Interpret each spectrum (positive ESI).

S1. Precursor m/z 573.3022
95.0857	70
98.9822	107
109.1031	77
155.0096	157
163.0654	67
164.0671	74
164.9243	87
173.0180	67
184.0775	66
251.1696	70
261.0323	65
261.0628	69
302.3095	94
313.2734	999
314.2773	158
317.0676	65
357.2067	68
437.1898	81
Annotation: Tentatively the lipid LPI 16:0 (C25H49O12P, [M+H]+). A better scan would help confirm this. (p = 0.53). Retention 396 s.
Annotated peaks: 313.2734 C19H37O3+; 261.0323 C13H10O4P+; 95.0857 C7H11+

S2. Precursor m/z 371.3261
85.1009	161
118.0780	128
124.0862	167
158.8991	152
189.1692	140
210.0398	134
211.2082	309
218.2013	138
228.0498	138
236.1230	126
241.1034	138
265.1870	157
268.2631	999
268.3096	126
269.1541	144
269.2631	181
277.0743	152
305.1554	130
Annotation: The ion is C21H43N2O3+. Some main peaks are unassigned, so the spectrum may be mixed. Retention 364 s.

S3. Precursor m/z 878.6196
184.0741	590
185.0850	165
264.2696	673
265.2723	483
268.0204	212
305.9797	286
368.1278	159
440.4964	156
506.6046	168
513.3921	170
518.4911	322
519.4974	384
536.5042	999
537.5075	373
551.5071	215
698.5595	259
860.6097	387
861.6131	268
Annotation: Neutral losses: H2O to 860.6097, C6H12O6 to 698.5595. No confident formula. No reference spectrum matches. Retention 619 s.

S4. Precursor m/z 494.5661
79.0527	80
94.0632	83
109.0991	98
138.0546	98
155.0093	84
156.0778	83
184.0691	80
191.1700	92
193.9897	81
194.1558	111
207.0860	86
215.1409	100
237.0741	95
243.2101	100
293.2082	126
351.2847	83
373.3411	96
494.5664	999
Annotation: Best ion formula, uncertain: C34H72N+. Retention 499 s.

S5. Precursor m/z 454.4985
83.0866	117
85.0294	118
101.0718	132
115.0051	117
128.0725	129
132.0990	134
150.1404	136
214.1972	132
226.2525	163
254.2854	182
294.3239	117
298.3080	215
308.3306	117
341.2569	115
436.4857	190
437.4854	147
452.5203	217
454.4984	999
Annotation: Best ion formula, uncertain: C30H64NO+. Retention 556 s.

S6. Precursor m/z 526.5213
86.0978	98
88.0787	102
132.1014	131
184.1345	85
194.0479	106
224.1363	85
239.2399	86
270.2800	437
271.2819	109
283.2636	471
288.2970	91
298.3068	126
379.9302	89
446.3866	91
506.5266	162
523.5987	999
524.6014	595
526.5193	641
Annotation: No confident formula. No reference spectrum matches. Retention 565 s.

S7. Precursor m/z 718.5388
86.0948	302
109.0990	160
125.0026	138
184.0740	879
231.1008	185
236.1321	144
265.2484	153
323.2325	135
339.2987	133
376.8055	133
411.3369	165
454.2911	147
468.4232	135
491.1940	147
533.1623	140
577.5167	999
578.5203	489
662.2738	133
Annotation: The ion is C39H77NO8P+. Retention 419 s.

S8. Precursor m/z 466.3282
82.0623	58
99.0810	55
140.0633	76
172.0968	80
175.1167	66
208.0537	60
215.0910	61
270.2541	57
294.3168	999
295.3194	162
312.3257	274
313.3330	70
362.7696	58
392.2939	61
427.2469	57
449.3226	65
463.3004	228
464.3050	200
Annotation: Likely the lipid LPE O-18:1 (C23H48NO6P, [M+H]+). (p = 0.74). Retention 460 s.
Annotated peaks: 392.2939 C20H43NO4P+ (C3H6O2 lost); 312.3257 C20H42NO+; 294.3168 C20H40N+; 172.0968 C8H14NO3+; 99.0810 C6H11O+

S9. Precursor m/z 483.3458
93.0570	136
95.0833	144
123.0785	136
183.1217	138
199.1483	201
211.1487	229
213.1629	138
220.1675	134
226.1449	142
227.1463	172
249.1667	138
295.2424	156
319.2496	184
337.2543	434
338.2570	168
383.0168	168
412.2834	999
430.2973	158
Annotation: Likely glycocholic acid, CC(CCC(=O)NCC(=O)O)C1CCC2C3C(O)CC4CC(O)CCC4(C)C3CC(O)C12C or a close isomer (C26H43NO6, [M+NH4]+). Class: Steroids and steroid derivatives. A better scan would help confirm this. (p = 0.84). Retention 291 s.
Annotated peaks: 430.2973 C26H40NO4+ (2 H2O + NH3 lost); 337.2543 C24H33O+; 319.2496 C17H35O5+; 226.1449 C12H20NO3+; 211.1487 C16H19+; 199.1483 C15H19+; 93.0570 C6H7N+•
Chance of each structure for C26H43NO6 [M+NH4]+: 0.21 glycocholic acid, CC(CCC(=O)NCC(=O)O)C1CCC2C3C(O)CC4CC(O)CCC4(C)C3CC(O)C12C; 0.10 CC(CCC(=O)NCC(=O)O)C1CCC2C3CC(O)C4C(O)CCCC4(C)C3CC(O)C12C; 0.10 CC(CCC(=O)NCC(=O)O)C1CCC2C3CC(O)C4CC(O)CCC4(C)C3CC(O)C12C; 0.07 glycohyocholic acid, CC(CCC(=O)NCC(=O)O)C1CCC2C3C(O)C(O)C4CC(O)CCC4(C)C3CCC12C; 0.06 CC(CCC(=O)NCOC=O)C1CCC2C3C(O)CC4CC(O)CCC4(C)C3CC(O)C12C; 0.46 other

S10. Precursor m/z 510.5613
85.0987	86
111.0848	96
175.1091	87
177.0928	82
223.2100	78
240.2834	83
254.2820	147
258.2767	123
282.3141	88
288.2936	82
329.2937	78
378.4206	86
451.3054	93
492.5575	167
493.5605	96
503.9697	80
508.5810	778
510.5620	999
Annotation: Best ion formula, uncertain: C34H72NO+. A better scan would help confirm this. Retention 566 s.

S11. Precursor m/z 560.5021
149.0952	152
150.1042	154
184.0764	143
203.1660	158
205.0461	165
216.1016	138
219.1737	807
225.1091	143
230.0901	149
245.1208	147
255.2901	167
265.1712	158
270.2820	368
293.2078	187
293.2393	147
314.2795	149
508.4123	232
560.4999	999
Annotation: The ion is C34H67NNaO3+. Another ion of the same compound would help confirm this. Retention 511 s.

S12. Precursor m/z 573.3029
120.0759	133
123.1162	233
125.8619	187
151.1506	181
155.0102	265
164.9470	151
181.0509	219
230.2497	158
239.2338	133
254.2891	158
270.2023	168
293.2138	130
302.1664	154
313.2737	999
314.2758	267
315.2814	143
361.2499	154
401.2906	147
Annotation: Tentatively the lipid LPI 16:0 (C25H49O12P, [M+H]+). Retention 394 s.

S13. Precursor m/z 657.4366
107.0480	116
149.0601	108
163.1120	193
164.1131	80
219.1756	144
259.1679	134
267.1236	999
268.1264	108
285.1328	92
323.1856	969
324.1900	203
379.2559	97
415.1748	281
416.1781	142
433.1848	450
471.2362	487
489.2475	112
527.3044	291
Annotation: Tentatively CC(C)(C)c1cc(CCC(=O)OCC(CO)(CO)COC(=O)CCc2cc(C(C)(C)C)c(O)c(C(C)(C)C)c2)cc(C(C)(C)C)c1O (C39H60O8, [M+H]+). Class: Benzene and substituted derivatives. (p = 0.62). Retention 515 s.
Annotated peaks: 489.2475 C27H37O8+; 471.2362 C27H35O7+; 433.1848 C23H29O8+; 415.1748 C23H27O7+; 323.1856 C18H27O5+; 285.1328 C14H21O6+; 267.1236 C14H19O5+; 219.1756 C15H23O+; 163.1120 C11H15O+; 149.0601 C9H9O2+
Chance of each structure for C39H60O8 [M+H]+: 0.62 CC(C)(C)c1cc(CCC(=O)OCC(CO)(CO)COC(=O)CCc2cc(C(C)(C)C)c(O)c(C(C)(C)C)c2)cc(C(C)(C)C)c1O; 0.07 CC(C)(C)c1cc(CCC(=O)OCC(C)(COC(=O)CCc2cc(C(C)(C)C)c(O)c(C(C)(C)C)c2)C(O)O)cc(C(C)(C)C)c1O; 0.31 other

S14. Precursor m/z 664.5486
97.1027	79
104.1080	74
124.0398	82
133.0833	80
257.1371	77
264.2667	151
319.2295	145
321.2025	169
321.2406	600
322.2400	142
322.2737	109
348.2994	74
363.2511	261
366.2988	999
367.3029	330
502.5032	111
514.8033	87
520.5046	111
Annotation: Best ion formula, uncertain: C38H75NNaO6+. Another ion of the same compound would help confirm this. (p = 0.61). Retention 462 s.
Annotated peaks: 520.5046 C32H67NNaO2+; 366.2988 C20H41NNaO3+; 363.2511 C20H36NaO4+; 321.2406 C18H34NaO3+; 321.2025 C17H30NaO4+; 257.1371 C11H22NaO5+; 124.0398 C6H6NO2+; 104.1080 C5H14NO+

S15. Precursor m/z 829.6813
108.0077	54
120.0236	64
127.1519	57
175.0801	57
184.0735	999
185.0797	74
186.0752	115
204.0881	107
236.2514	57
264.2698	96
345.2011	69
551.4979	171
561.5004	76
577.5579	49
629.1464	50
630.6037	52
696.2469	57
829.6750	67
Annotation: Best ion formula, uncertain: C47H94N2O7P+. (p = 0.57). Retention 468 s.

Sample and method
Species named by the depositors: Homo sapiens
Mass spectrometer: maXis
Food sample: FF6
Material: fermented food
Study: CF Sputum vs. Food
Keywords: sputum
